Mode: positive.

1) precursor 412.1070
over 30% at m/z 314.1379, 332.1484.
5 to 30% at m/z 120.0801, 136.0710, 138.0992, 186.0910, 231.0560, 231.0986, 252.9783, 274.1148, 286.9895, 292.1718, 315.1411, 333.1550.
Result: Losses from the precursor: SO3 to 332.1484. Formula: undetermined. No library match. Elutes at 319 s.

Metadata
Organism: Homo sapiens
MS platform: maXis
Study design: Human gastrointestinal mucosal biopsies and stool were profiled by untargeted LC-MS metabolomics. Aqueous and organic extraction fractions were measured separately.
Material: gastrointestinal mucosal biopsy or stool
Method: aqueous extract, maXis
Study: Human dataset
Repository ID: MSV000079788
